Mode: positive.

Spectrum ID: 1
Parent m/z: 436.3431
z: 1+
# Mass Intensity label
57.0708 5.0 C4H9+
71.0864 12.2 C5H11+
88.1129 15.6
149.0237 100.0 C8H5O3+
167.0349 17.3 C8H7O4+
Annotation: Ion C26H46NO4+, likely [M+NH4]+ of C26H42O4; structure open. Class: Benzene and substituted derivatives. Retention 15.2 min.
Ranked candidates for C26H42O4 [M+NH4]+: Dinonyl phthalate, CCCCCCCCCOC(=O)c1ccccc1C(=O)OCCCCCCCCC (0.11) | Octyl decyl phthalate, CCCCCCCCCCOC(=O)c1ccccc1C(=O)OCCCCCCCC (0.05) | 1-O-heptyl 2-O-undecyl benzene-1,2-dicarboxylate, CCCCCCCCCCCOC(=O)c1ccccc1C(=O)OCCCCCCC (0.04) | bis(2-ethylheptyl) benzene-1,2-dicarboxylate, CCCCCC(CC)COC(=O)c1ccccc1C(=O)OCC(CC)CCCCC (0.03) | other (0.77)

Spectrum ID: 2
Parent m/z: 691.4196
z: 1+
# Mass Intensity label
187.8629 5.4
198.0247 5.2
301.1416 65.2 C16H22NaO4+
350.3902 6.2
413.2674 100.0 C24H38NaO4+
414.2711 11.1
472.3271 5.3
494.8084 5.6
Annotation: Ion C40H60NaO8+, likely [M+Na]+ of C40H60O8; structure open. Retention 15.2 min.

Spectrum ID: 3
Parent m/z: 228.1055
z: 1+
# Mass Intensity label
88.1127 14.4 C5H14N+
93.0580 4.0
95.0864 20.3 C7H11+
102.1283 68.5
106.0659 24.8 C7H8N+
109.1019 4.7 C8H13+
149.0237 5.9
168.0478 5.6 C8H10NOS+ (loss of C3H8O)
175.0352 4.4
184.0997 15.7
185.0514 4.2
186.0585 35.2 C8H12NO2S+ (loss of C3H6)
186.1096 4.1
228.1053 100.0 C11H18NO2S+ precursor
Annotation: Tentative composition C11H18NO2S+. The call may need more than this one scan. Retention 15.5 min.

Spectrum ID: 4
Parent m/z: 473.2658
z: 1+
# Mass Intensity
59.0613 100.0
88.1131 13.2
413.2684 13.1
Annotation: Low-mass fragments fit 88.1131 C5H14N+, 59.0613 C2H7N2+. Retention 15.6 min.

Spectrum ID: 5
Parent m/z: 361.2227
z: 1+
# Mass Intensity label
80.9486 5.1
129.0187 100.0 C5H5O4+
157.0135 5.6 C6H5O5+
163.0759 4.1 C10H11O2+
185.0811 44.6 C9H13O4+
186.0851 4.3
301.1416 24.1
Annotation: Likely Tributyl citrate, CCCCOC(=O)CC(O)(CC(=O)OCCCC)C(=O)OCCCC (C18H32O7, [M+H]+). Class: Carboxylic acids and derivatives. Retention 15.7 min.
Ranked candidates for C18H32O7 [M+H]+: Tributyl citrate, CCCCOC(=O)CC(O)(CC(=O)OCCCC)C(=O)OCCCC (0.87) | tris(2-methylpropyl) 2-hydroxypropane-1,2,3-tricarboxylate, CC(C)COC(=O)CC(O)(CC(=O)OCC(C)C)C(=O)OCC(C)C (0.04) | other (0.09)

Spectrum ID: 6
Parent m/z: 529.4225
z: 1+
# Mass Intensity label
57.0707 12.7 C4H9+
59.0613 100.0 C2H7N2+
71.0863 27.1 C5H11+
85.1022 15.6 C6H13+
111.0443 4.6 C6H7O2+
129.0556 5.2 C6H9O3+
Annotation: Tentative composition C29H57N2O6+. This ion alone may not settle the call. Retention 15.7 min.

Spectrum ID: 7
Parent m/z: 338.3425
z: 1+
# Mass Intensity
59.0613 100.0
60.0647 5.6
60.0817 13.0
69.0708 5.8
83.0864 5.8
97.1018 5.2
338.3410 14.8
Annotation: Tentative composition C22H44NO+. The call may need more than this one scan. Some main peaks are unassigned, so the spectrum may be mixed. Retention 15.8 min.

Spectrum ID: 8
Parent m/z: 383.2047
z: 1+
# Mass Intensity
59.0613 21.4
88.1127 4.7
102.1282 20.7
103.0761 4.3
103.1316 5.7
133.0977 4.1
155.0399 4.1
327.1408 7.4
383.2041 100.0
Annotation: Tentative composition C18H32NaO7+. A better scan would help confirm this. Retention 15.9 min.

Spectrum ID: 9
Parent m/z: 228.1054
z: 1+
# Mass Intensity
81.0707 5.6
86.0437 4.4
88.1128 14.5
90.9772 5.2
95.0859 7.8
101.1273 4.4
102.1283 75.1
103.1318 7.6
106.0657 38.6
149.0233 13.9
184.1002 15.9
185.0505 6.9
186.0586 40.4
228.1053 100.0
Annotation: Precursor loses C3H6 to 186.0586. Low-mass fragments fit 106.0657 C7H8N+, 102.1283 C6H16N+, 95.0859 C7H11+, 88.1128 C5H14N+, 81.0707 C6H9+. Retention 16.0 min.

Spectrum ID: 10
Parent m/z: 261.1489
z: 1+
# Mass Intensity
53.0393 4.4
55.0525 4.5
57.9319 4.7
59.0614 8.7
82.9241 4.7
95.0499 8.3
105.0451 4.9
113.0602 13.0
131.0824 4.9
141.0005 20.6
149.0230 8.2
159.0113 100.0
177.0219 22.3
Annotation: Tentative composition C16H21O3+. The call may need more than this one scan. Some main peaks are unassigned, so the spectrum may be mixed. Retention 16.0 min.

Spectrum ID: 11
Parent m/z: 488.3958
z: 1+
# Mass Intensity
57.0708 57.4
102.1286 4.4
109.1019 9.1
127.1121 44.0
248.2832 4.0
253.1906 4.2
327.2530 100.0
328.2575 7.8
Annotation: Low-mass fragments fit 127.1121 C8H15O+, 109.1019 C8H13+. Retention 16.1 min.

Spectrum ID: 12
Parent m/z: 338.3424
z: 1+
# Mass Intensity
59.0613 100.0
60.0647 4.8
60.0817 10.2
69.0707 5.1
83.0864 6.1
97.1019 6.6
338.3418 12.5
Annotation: Low-mass fragments fit 97.1019 C7H13+, 83.0864 C6H11+, 69.0707 C5H9+. Retention 16.2 min.

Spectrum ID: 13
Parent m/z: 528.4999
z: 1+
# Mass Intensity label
57.0708 31.9 C4H9+
59.0613 100.0
71.0863 49.8 C5H11+
85.1020 27.0 C6H13+
88.1130 5.3
99.1178 5.9 C7H15+
101.0605 27.4 C5H9O2+
111.0446 11.3 C6H7O2+
129.0553 7.7 C6H9O3+
147.0658 10.2 C6H11O4+
190.0712 5.3
215.0308 4.9
311.2587 9.3
358.1001 5.5
Annotation: Ion C32H66NO4+, likely [M+NH4]+ of C32H62O4; structure open. Retention 16.3 min.
Ranked candidates for C32H62O4 [M+NH4]+: bis(11-methyldodecyl) hexanedioate, CC(C)CCCCCCCCCCOC(=O)CCCCC(=O)OCCCCCCCCCCC(C)C (0.16) | ditridecyl hexanedioate, CCCCCCCCCCCCCOC(=O)CCCCC(=O)OCCCCCCCCCCCCC (0.12) | other (0.72)

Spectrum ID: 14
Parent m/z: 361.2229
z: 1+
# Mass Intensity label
80.9488 4.6
129.0186 100.0 C5H5O4+
185.0813 38.6 C9H13O4+
301.1398 24.4
Annotation: Likely Tributyl citrate, CCCCOC(=O)CC(O)(CC(=O)OCCCC)C(=O)OCCCC (C18H32O7, [M+H]+). Retention 16.3 min.
Ranked candidates for C18H32O7 [M+H]+: Tributyl citrate, CCCCOC(=O)CC(O)(CC(=O)OCCCC)C(=O)OCCCC (0.87) | tris(2-methylpropyl) 2-hydroxypropane-1,2,3-tricarboxylate, CC(C)COC(=O)CC(O)(CC(=O)OCC(C)C)C(=O)OCC(C)C (0.04) | other (0.09)

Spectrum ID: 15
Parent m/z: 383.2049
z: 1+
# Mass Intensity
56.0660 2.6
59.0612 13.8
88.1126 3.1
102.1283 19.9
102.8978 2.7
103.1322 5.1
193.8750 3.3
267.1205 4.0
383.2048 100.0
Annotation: Tentative composition C18H32NaO7+. A better scan would help confirm this. Retention 16.3 min.

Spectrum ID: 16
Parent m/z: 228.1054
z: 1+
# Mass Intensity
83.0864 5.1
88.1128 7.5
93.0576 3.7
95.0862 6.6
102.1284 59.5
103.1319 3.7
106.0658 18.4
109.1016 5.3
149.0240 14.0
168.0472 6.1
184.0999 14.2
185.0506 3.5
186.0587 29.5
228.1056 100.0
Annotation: Tentative composition C11H18NO2S+. The call may need more than this one scan. Retention 16.4 min.

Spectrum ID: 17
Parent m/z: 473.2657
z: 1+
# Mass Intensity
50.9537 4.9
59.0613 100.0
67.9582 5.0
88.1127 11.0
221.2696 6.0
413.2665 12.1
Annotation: Formula candidates: C26H37N2O6+ (71% of fragment height). Low-mass fragments fit 88.1127 C5H14N+, 59.0613 C2H7N2+. Retention 16.6 min.

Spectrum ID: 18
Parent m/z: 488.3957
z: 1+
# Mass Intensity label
54.0609 4.2
55.0199 4.5
57.0708 47.2 C4H9+
64.9959 5.0
109.1018 8.2 C8H13+
125.9650 5.2
127.1122 37.1 C8H15O+
242.0735 5.5
327.2536 100.0 C19H35O4+
Annotation: Tentative composition C27H54NO6+. Retention 16.7 min.

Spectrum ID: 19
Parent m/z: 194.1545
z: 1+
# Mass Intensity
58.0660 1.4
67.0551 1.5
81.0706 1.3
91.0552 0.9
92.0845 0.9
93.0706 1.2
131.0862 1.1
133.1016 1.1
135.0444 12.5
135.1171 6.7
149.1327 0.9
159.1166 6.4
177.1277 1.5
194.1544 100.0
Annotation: Ion C12H20NO+, likely [M+H]+ of C12H19NO; structure open. Retention 16.7 min.

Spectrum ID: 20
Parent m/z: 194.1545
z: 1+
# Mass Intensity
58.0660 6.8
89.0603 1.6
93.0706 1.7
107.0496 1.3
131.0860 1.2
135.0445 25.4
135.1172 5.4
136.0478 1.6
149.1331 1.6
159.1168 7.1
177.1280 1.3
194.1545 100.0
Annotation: Ion C12H20NO+, likely [M+H]+ of C12H19NO; structure open. Retention 17.1 min.

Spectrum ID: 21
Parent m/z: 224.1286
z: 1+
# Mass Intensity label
58.0661 7.9 C3H8N+
60.0818 8.5 C3H10N+
79.0550 8.6 C6H7+
88.1128 15.4 C5H14N+
93.0706 61.5 C7H9+
102.1285 100.0
109.0028 6.3
121.0654 33.4 C8H9O+
165.0551 50.6 C9H9O3+ (loss of C3H9N)
166.0656 7.1
183.0919 10.7
224.1287 71.0 C12H18NO3+ precursor
Annotation: The ion is C12H18NO3+. Retention 17.2 min.

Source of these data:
Species: Homo sapiens
Preparation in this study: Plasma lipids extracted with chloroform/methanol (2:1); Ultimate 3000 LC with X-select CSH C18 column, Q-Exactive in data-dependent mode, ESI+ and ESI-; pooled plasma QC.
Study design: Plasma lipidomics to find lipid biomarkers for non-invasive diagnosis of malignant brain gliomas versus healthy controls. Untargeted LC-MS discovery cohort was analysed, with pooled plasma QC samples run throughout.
Method: positive mode (ESI+)
Extract: chloroform/methanol (2:1)
Material: plasma
Title: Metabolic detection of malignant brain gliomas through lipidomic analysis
Keywords: Malignant brain gliomas, Lipidomics
